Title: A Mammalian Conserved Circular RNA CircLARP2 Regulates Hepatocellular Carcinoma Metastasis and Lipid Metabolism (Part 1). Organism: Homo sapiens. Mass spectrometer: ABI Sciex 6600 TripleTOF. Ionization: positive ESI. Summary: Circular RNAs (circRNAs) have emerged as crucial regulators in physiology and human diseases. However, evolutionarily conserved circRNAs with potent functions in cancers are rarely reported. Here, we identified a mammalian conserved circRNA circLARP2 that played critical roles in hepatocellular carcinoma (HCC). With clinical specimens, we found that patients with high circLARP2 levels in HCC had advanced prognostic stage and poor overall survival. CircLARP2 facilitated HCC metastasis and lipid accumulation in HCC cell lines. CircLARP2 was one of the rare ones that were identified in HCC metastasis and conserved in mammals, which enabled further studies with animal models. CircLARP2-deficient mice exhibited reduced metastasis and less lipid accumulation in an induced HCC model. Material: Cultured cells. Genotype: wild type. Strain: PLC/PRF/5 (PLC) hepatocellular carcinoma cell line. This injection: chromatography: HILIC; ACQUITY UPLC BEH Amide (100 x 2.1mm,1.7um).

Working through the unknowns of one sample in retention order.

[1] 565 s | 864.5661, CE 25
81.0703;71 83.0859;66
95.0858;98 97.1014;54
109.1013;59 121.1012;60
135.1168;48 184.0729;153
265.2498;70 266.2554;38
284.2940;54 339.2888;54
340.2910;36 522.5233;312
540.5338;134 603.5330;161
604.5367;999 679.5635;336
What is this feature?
Ion formula C45H84O13P+; adduct and structure open. What was isolated is the M+1 isotope of that ion.

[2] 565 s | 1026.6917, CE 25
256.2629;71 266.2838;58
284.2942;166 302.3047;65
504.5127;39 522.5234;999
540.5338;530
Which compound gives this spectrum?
Ion formula C52H100NO18+; adduct and structure open. Some main peaks are unassigned, so the spectrum may be mixed.

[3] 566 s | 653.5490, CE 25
79.0546;91 [C6H7+] 81.0703;213 [C6H9+]
83.0859;123 [C6H11+] 85.1015;88 [C6H13+]
91.0545;154 [C7H7+] 93.0702;126 [C7H9+]
95.0858;258 [C7H11+] 97.1014;110 [C7H13+]
105.0700;110 [C8H9+] 109.1013;142 [C8H13+]
117.0699;77 [C9H9+] 119.0856;123 [C9H11+]
121.1012;80 [C9H13+] 123.1168;70 [C9H15+]
131.0854;115 [C10H11+] 133.1010;83 [C10H13+]
367.3199;226 [C23H43O3+] 653.5483;999 [C43H73O4+ precursor]
What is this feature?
Ion formula probably C43H73O4+. Class: Glycerolipids. Estimated probability 0.88.

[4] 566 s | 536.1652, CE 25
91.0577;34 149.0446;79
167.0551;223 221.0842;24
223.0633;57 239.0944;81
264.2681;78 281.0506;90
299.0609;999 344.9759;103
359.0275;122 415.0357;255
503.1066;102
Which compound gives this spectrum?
Reads as siloxane background ion. Estimated probability 0.95.

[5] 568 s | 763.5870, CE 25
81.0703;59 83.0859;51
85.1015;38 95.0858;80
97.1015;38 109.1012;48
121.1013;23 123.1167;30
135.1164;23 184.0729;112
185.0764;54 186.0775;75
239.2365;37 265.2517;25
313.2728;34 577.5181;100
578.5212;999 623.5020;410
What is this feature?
Low-mass fragments fit 95.0858 C7H11+, 83.0859 C6H11+, 81.0703 C6H9+. Formula: undetermined. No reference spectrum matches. The spectrum may be mixed.

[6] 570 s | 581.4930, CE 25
79.0546;246 [C6H7+] 81.0702;418 [C6H9+]
83.0859;247 [C6H11+] 91.0545;173 [C7H7+]
93.0701;338 [C7H9+] 95.0857;460 [C7H11+]
97.0650;283 [C6H9O+] 97.1014;198 [C7H13+]
105.0700;128 [C8H9+] 107.0856;246 [C8H11+]
109.1012;259 [C8H13+] 117.0698;123 [C9H9+]
119.0855;140 [C9H11+] 121.1011;332 [C9H13+]
131.0853;172 [C10H11+] 135.1166;249 [C10H15+]
279.2675;999 [C19H35O+] 581.4891;233 [C39H65O3+ precursor]
Best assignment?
Ion formula probably C39H65O3+.

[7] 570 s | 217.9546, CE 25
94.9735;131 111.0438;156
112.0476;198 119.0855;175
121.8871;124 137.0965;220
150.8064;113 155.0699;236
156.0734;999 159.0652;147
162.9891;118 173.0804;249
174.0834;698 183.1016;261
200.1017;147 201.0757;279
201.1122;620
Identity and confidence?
Formula: undetermined. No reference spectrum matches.

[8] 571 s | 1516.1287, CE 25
86.0968;32 184.0728;999 [C5H15NO4P+]
758.5673;208 1516.1276;33 [C84H161N2O16P2+ precursor]
Annotation?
Lipid PC 34:2 (C42H80NO8P, [2M+H]+); chains and positions are not fixed. Another ion of the same compound would help confirm this. Estimated probability 0.92.

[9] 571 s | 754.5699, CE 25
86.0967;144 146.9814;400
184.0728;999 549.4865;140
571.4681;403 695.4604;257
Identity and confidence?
Low-mass fragments fit 86.0967 C5H12N+. Formula: undetermined. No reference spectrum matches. The spectrum may be mixed.

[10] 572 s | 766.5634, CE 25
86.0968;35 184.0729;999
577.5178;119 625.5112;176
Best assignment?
Probably LPC 36:6, C44H78NO7P, as [M+H]+. What was isolated is the M+2 isotope of that ion. Estimated probability 0.77.

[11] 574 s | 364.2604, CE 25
84.0811;17 266.2834;810 [C18H36N+]
364.2599;999 [C18H39NO4P+ precursor]
Best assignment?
Ion formula probably C18H39NO4P+. Possibly formed in the source. Estimated probability 0.79.

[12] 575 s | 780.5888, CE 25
86.0967;173 [C5H12N+] 146.9814;469
184.0728;999 [C5H15NO4P+] 575.5023;156 [C37H67O4+]
597.4839;499 [C32H70O7P+] 721.4762;316
Identity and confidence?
Ion formula probably C45H83NO7P+. The spectrum may be mixed.

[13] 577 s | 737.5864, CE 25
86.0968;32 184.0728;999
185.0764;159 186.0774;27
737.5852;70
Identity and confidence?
Tentatively the lipid PC O-32:0;O (C40H82NO8P, [M+H]+). What was isolated is the M+1 isotope of that ion. Estimated probability 0.77.

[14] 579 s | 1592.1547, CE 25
86.0968;42 [C5H12N+] 184.0728;999 [C5H15NO4P+]
198.0886;21 758.5674;89
784.5831;20 808.5830;20
834.5988;95 1592.1586;27 [C90H165N2O16P2+ precursor]
Annotation?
Ion formula probably C90H165N2O16P2+.

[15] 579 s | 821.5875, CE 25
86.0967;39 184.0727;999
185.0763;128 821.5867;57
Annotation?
Ion formula probably C47H83NO8P+.

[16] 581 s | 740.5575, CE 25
81.0703;30 86.0968;37
91.0544;27 95.0858;49 [C7H11+]
109.1014;25 119.0854;28
133.1010;21 184.0729;999 [C5H15NO4P+]
203.1791;42 [C15H23+] 239.2366;21
313.2729;310 [C19H37O3+] 599.5020;562 [C39H67O4+]
740.5559;45 [C42H79NO7P+ precursor]
What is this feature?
Ion formula probably C42H79NO7P+. The spectrum may be mixed.

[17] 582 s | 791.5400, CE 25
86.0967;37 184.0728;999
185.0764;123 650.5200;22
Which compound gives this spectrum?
Ion formula probably C45H77NO8P+. The spectrum may be mixed.

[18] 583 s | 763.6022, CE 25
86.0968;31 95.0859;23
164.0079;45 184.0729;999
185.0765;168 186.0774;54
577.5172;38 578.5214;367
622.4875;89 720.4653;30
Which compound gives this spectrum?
Probably PC 34:0, C42H84NO8P, as [M+H]+. What was isolated is the M+1 isotope of that ion. Estimated probability 0.86.

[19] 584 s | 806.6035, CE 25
86.0968;168 [C5H12N+] 146.9815;452
184.0729;999 [C5H15NO4P+] 465.2366;25
601.5178;142 [C39H69O4+] 623.4998;572 [C34H72O7P+]
747.4919;340
Identity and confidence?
Ion formula probably C47H85NO7P+. This spectrum alone may not be enough to confirm it. Estimated probability 0.75. The spectrum may be mixed.

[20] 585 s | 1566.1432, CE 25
86.0968;53 [C5H12N+] 184.0729;999
198.0885;26 758.5677;58
782.5651;41 784.5833;32
808.5819;68 1566.1472;38 [C86H164N2NaO16P2+ precursor]
What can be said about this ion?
Ion formula probably C86H164N2NaO16P2+.

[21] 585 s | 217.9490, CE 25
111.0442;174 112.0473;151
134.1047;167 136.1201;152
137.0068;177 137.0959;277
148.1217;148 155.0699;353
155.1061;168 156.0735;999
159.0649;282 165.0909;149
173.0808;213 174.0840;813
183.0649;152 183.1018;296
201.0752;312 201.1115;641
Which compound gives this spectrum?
Formula: undetermined. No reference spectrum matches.

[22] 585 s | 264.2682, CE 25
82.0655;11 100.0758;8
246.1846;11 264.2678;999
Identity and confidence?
Ion formula C18H34N+; adduct and structure open.

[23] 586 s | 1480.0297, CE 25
86.0968;37 184.0729;999 [C5H15NO4P+]
185.0765;86 203.1790;25
313.2729;208 [C19H37O3+] 599.5017;767
690.5414;36 721.5593;32
740.5199;22 759.5706;34
790.5726;36
Identity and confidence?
Tentatively the lipid PE 36:4 (C41H74NO8P, [2M+H]+). Another ion of the same compound would help confirm this. Estimated probability 0.54.

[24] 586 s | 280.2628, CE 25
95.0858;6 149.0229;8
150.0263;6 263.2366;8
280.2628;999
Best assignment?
Ion formula C18H34NO+; adduct and structure open.

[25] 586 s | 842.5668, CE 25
81.0703;28 86.0968;53 [C5H12N+]
91.0546;28 93.0702;25
95.0858;33 102.1279;34
105.0701;21 119.0854;35
131.0853;20 133.1011;24
184.0729;999 203.1788;23
415.3201;76 [C27H43O3+] 600.5052;22
659.5036;46 [C44H67O4+] 701.5489;275
783.5103;31 796.5148;26
Which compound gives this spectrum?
Ion formula probably C47H82NNaO8P+. Another ion of the same compound would help confirm this. Estimated probability 0.79.
